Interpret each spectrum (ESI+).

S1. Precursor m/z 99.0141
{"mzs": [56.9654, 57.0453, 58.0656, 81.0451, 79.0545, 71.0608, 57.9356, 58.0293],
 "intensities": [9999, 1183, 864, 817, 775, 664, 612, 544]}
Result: No annotation. It comes off at 736 s.

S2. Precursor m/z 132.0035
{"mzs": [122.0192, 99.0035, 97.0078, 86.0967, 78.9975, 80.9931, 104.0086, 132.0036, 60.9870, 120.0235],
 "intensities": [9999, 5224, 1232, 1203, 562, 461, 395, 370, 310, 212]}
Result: Reads as magnesium adduct ion (MgC4H5O2Na+). (p = 0.94). It comes off at 739 s.

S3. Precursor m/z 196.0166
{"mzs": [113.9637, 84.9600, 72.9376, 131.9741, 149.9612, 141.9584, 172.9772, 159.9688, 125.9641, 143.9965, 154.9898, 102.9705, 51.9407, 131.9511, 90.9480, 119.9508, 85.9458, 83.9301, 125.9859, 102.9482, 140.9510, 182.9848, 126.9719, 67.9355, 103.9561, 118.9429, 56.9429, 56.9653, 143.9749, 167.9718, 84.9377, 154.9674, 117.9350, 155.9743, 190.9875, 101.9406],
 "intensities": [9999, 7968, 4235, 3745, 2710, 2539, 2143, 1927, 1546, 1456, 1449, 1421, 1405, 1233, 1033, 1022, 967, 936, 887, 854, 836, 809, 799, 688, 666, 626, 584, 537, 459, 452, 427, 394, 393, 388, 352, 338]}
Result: Likely inorganic or metal-containing ion. (p = 0.80). It comes off at 742 s.

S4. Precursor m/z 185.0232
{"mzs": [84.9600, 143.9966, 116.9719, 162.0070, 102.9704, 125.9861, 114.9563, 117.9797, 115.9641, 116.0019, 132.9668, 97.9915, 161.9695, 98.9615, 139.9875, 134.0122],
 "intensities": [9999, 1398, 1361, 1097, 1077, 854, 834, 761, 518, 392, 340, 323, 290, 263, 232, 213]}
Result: Reads as calcium adduct ion (CaC5H9N2O3+). (p = 0.93). It comes off at 743 s.

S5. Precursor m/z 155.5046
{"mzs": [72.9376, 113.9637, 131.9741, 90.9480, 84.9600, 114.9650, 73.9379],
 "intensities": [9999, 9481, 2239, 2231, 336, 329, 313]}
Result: Likely inorganic or metal-containing ion. (p = 0.80). It comes off at 743 s.

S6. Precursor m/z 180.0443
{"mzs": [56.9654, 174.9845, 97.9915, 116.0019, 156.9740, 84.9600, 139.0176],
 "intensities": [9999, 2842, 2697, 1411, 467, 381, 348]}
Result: Reads as calcium adduct ion (CaC6H10N3O+). (p = 0.59). It comes off at 745 s.

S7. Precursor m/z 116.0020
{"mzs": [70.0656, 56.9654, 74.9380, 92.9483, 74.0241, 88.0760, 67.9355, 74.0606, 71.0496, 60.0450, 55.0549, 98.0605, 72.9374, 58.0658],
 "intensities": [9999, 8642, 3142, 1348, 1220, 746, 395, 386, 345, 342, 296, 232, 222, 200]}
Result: Unknown. It comes off at 747 s.

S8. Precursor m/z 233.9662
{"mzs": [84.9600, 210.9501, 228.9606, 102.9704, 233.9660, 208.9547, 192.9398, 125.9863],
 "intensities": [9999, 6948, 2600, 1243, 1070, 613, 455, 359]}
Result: Likely inorganic or metal-containing ion. (p = 0.80). It comes off at 748 s.

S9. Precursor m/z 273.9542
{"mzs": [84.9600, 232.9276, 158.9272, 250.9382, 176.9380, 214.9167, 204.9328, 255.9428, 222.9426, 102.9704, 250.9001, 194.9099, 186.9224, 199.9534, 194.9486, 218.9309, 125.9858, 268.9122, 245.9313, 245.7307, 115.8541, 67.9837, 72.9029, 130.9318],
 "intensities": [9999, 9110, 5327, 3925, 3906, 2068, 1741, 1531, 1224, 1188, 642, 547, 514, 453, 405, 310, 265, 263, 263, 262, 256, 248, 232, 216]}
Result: Likely inorganic or metal-containing ion. (p = 0.80). It comes off at 748 s.

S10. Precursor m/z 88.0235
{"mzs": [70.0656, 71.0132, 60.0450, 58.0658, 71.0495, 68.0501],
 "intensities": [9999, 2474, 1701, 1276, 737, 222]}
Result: No confident match or formula. It comes off at 749 s.

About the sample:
Acquired on: Q Exactive Plus
Run details: extract: methanol/dichloromethane/ethyl acetate/acetonitrile 1:1:1:1; state: CA; setting: city: Ladera Ranch; material: backyard soil; method: C18 reverse phase, positive mode, Q Exactive Plus
Data set: Universtiy of Oklahoma USA soils 2019
Tags: soil, citizen science
Repository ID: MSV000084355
